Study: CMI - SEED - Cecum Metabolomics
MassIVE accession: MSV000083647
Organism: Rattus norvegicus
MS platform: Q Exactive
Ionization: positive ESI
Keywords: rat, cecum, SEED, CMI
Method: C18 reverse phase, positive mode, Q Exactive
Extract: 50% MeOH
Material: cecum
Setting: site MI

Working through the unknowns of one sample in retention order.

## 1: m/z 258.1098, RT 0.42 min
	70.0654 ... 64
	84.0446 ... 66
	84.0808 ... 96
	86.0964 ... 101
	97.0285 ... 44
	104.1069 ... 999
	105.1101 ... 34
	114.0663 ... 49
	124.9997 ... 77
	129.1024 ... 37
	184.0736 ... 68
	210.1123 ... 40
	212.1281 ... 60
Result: Fragments with one fitting formula: 104.1069 C5H14NO+, 86.0964 C5H12N+, 84.0808 C5H10N+, 84.0446 C4H6NO+, 70.0654 C4H8N+. Possible markers: 104.1069 (choline). Ranked ion formulas (unconfirmed): C8H21NO6P+ 0.43. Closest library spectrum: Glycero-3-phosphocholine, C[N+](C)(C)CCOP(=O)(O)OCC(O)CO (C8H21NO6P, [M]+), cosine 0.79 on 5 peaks; too weak to name it.

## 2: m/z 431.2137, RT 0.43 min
	53.9741 ... 41
	70.0656 ... 98 "C4H8N+"
	72.0812 ... 58 "C4H10N+"
	84.0447 ... 55 "C4H6NO+"
	84.0810 ... 148 "C5H10N+"
	86.0601 ... 999 "C4H8NO+"
	86.0969 ... 54 "C5H12N+"
	110.0712 ... 61 "C5H8N3+"
	129.1028 ... 81 "C6H13N2O+"
	173.0920 ... 605 "C7H13N2O3+"
	201.0865 ... 336 "C8H13N2O4+"
	231.1338 ... 591 "C10H19N2O4+"
	344.1819 ... 177 "C15H26N3O6+ (C3H5NO2 lost)"
	369.0475 ... 46
Result: Ion C18H31N4O8+, likely [M+H]+ of C18H30N4O8; structure open. This scan alone may not settle the call. (p = 0.89).
Chance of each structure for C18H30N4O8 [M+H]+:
- CC(C)C(NC(=O)C1CC(O)CN1C(=O)C1CC(O)CN1C(=O)C(N)CO)C(=O)O (in silico), p=0.16
- none of these, p=0.84

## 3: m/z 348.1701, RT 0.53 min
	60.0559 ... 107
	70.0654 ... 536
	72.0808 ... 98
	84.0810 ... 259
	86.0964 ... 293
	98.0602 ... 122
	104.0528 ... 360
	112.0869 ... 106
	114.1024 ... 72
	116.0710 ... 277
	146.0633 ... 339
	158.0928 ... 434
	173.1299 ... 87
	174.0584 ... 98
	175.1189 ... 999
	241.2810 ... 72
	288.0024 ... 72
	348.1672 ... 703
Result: Fragments with one fitting formula: 116.0710 C5H10NO2+, 114.1024 C5H12N3+, 112.0869 C5H10N3+, 98.0602 C5H8NO+, 86.0964 C5H12N+, 84.0810 C5H10N+, 72.0808 C4H10N+, 70.0654 C4H8N+. Possible markers: 86.0964 (leucine or isoleucine immonium), 84.0810 (lysine or pipecolate immonium), 70.0654 (proline immonium). Ranked ion formulas (unconfirmed): C13H26N5O4S+ 0.36. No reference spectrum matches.

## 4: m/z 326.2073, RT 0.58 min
	63.9906 ... 49
	70.0653 ... 999 "C4H8N+"
	70.0927 ... 62
	76.9118 ... 65
	82.0364 ... 57
	84.0810 ... 72 "C5H10N+"
	86.0965 ... 252 "C5H12N+"
	113.9694 ... 61
	116.0704 ... 260 "C5H10NO2+"
	126.0549 ... 79 "C6H8NO2+"
	183.1490 ... 300 "C10H19N2O+ (C6H9NO3 lost)"
	188.1294 ... 60
	211.1449 ... 376 "C11H19N2O2+ (C5H9NO2 lost)"
	213.1235 ... 829 "C10H17N2O3+ (C6H11NO lost)"
	261.2215 ... 67
	278.8874 ... 65
Result: [M+H]+ of C16H27N3O4; a weak lead is Ile-Pro-Pro, CCC(C)C(N)C(=O)N1CCCC1C(=O)N1CCCC1C(=O)O or something close to it. Class: Polypeptides. (p = 0.56).
Chance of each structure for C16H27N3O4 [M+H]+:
- Ile-Pro-Pro, CCC(C)C(N)C(=O)N1CCCC1C(=O)N1CCCC1C(=O)O, p=0.56
- Leu-Pro-Pro, CC(C)CC(N)C(=O)N1CCCC1C(=O)N1CCCC1C(=O)O, p=0.13
- none of these, p=0.31

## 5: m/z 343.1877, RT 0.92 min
	63.9939 ... 66 "C4O+•"
	70.0654 ... 80 "C4H8N+"
	72.0813 ... 61 "C4H10N+"
	94.0488 ... 70
	130.0655 ... 160 "C9H8N+"
	155.0815 ... 153 "C7H11N2O2+ (C10H12N4 lost)"
	184.0592 ... 90
	198.9385 ... 82
	210.8539 ... 79
	284.1399 ... 505 "C16H18N3O2+ (CH5N3 lost)"
	326.1612 ... 93 "C17H20N5O2+ (NH3 lost)"
	343.1885 ... 999 "precursor"
Result: Tentative composition C17H23N6O2+. (p = 0.54).
Chance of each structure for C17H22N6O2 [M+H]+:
- NC(N)=NCCCC1NC(=O)C(Cc2c[nH]c3ccccc23)NC1=O, p=0.32
- none of these, p=0.68

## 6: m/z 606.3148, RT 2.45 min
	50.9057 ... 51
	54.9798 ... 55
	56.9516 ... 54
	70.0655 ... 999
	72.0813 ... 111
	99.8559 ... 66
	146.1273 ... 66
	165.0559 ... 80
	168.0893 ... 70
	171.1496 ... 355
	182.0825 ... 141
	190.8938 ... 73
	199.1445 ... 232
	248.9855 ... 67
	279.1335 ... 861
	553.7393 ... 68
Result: Fragments with one fitting formula: 171.1496 C9H19N2O+, 72.0813 C4H10N+, 70.0655 C4H8N+. Possible markers: 70.0655 (proline immonium). No confident formula. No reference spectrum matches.

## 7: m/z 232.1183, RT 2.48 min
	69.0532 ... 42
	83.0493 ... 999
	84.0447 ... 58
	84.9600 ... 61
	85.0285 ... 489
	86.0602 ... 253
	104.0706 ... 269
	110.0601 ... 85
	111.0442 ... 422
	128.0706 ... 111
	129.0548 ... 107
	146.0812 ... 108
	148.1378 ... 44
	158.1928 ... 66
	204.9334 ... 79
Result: Precursor loses C6H10O4 to 86.0602. Ranked ion formulas (unconfirmed): C10H18NO5+ 0.61. If right, neutral C10H17NO5, [M+H]+. Under C10H18NO5+: main product ions: 146.0812 C6H12NO3+, 129.0548 C6H9O3+, 128.0706 C6H10NO2+, 111.0442 C6H7O2+, 110.0601 C6H8NO+, 104.0706 C4H10NO2+, 86.0602 C4H8NO+, 85.0285 C4H5O2+, 84.0447 C4H6NO+, 83.0493 C5H7O+. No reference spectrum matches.

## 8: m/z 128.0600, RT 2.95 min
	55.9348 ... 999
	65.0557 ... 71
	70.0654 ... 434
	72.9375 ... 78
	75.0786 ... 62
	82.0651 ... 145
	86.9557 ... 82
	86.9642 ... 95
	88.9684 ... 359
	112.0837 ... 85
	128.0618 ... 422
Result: Fragments with one fitting formula: 70.0654 C4H8N+. Possible markers: 70.0654 (proline immonium). No confident formula. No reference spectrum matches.

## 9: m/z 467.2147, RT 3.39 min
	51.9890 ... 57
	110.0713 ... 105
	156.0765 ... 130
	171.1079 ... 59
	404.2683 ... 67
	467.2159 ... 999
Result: Ion formula C24H32N2NaO6+; adduct and structure open. Another ion of the same compound would help confirm this.

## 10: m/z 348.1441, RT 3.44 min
	56.9237 ... 50
	107.0859 ... 49 "C8H11+"
	267.1031 ... 301
	292.2175 ... 56
	295.0960 ... 999 "C18H15O4+ (2 H2O + NH3 lost)"
	296.0965 ... 86
	309.2592 ... 59
Result: Ion C18H22NO6+, likely [M+NH4]+ of C18H18O6; structure open. This scan alone may not settle the call. (p = 0.90).
Chance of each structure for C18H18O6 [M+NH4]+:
- O=C(O)CCc1ccc(O)c(-c2cc(CCC(=O)O)ccc2O)c1, p=0.19
- 2,2-bis(3-hydroxyphenyl)hexanedioic acid, O=C(O)CCCC(C(=O)O)(c1cccc(O)c1)c1cccc(O)c1, p=0.04
- none of these, p=0.77

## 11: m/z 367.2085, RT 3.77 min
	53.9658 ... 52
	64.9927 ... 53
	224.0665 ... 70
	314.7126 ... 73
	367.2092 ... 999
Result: Tentative composition C18H32NaO6+. This scan alone may not settle the call.

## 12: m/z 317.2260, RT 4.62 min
	95.0855 ... 34 "C7H11+"
	119.0855 ... 35 "C9H11+ (C15H18 lost)"
	197.1324 ... 11
	207.1177 ... 16 "C16H15+ (C8H14 lost)"
	209.1325 ... 360 "C16H17+ (C8H12 lost)"
	210.1362 ... 47
	223.1480 ... 19 "C17H19+ (C7H10 lost)"
	235.1474 ... 65 "C18H19+ (C6H10 lost)"
	237.1648 ... 12
	247.1485 ... 32 "C19H19+ (C5H10 lost)"
	249.1637 ... 20 "C19H21+ (C5H8 lost)"
	261.1639 ... 18 "C20H21+ (C4H8 lost)"
	263.1795 ... 60 "C20H23+ (C4H6 lost)"
	275.1791 ... 34 "C21H23+ (C3H6 lost)"
	302.2036 ... 17
	317.2261 ... 999 "precursor"
Result: Tentative composition C24H29+. (p = 0.52)

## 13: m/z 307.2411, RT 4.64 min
	66.0556 ... 22
	95.9725 ... 23
	107.0860 ... 31 "C8H11+"
	121.1005 ... 33 "C9H13+ (C14H18 lost)"
	143.0848 ... 31 "C11H11+ (C12H20 lost)"
	145.1013 ... 108 "C11H13+ (C12H18 lost)"
	197.1328 ... 60 "C15H17+ (C8H14 lost)"
	199.1485 ... 30 "C15H19+ (C8H12 lost)"
	307.2415 ... 999 "precursor"
Result: Tentative composition C23H31+. (p = 0.50)

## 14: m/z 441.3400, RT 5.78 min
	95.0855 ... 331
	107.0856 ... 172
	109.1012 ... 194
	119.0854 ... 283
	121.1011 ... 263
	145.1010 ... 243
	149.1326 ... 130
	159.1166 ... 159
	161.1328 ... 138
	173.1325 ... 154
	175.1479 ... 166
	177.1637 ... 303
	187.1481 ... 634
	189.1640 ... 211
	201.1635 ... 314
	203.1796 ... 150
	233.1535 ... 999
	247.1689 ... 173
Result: Fragments with one fitting formula: 173.1325 C13H17+, 161.1328 C12H17+, 159.1166 C12H15+, 149.1326 C11H17+, 145.1010 C11H13+, 121.1011 C9H13+, 119.0854 C9H11+, 109.1012 C8H13+, 107.0856 C8H11+, 95.0855 C7H11+. Ranked ion formulas (unconfirmed): C26H49O3S+ 0.49. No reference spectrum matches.

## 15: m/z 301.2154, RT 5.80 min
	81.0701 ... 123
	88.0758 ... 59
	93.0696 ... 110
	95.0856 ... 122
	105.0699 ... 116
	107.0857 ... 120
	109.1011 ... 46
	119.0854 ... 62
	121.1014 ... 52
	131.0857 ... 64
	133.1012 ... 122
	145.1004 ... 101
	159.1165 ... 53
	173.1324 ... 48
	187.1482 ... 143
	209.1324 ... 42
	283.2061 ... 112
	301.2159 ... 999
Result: Precursor loses H2O to 283.2061. Fragments with one fitting formula: 173.1324 C13H17+, 159.1165 C12H15+, 133.1012 C10H13+, 131.0857 C10H11+, 121.1014 C9H13+, 119.0854 C9H11+, 109.1011 C8H13+, 107.0857 C8H11+, 105.0699 C8H9+, 95.0856 C7H11+, 93.0696 C7H9+, 88.0758 C4H10NO+, 81.0701 C6H9+. No confident formula. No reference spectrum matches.

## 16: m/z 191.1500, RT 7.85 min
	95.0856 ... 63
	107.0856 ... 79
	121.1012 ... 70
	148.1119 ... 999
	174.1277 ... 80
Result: Fragments with one fitting formula: 95.0856 C7H11+. No confident formula. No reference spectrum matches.

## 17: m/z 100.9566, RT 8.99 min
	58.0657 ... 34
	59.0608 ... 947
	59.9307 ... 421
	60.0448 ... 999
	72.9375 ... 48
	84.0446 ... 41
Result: No confident formula. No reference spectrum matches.

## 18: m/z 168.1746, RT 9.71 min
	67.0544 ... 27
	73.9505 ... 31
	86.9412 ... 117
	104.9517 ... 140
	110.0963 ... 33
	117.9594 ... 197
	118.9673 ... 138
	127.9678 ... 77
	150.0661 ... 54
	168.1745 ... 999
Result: Likely inorganic or metal-containing ion. (p = 0.80)

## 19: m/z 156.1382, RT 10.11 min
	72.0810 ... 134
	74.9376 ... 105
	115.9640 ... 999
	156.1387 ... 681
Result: Tentative composition C9H18NO+. This scan alone may not settle the call.

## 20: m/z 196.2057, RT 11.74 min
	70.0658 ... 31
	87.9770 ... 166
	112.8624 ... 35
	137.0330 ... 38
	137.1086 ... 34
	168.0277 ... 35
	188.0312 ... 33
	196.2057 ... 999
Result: Likely inorganic or metal-containing ion. This scan alone may not settle the call. (p = 0.78)

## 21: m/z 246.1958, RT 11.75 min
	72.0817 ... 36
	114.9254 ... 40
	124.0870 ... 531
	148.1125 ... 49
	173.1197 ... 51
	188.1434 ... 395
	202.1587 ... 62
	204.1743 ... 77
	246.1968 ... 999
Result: Ranked ion formulas (unconfirmed): C15H24N3+ 0.73. Under C15H24N3+: fragment formulas: 204.1743 C14H22N+, 202.1587 C14H20N+, 188.1434 C13H18N+, 148.1125 C10H14N+, 124.0870 C6H10N3+, 72.0817 C4H10N+. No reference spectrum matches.

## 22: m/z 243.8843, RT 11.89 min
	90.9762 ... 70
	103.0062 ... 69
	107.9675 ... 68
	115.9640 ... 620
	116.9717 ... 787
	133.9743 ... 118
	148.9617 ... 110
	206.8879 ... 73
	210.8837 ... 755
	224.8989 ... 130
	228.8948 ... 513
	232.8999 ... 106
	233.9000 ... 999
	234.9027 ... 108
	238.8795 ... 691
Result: Likely inorganic or metal-containing ion. (p = 0.80)
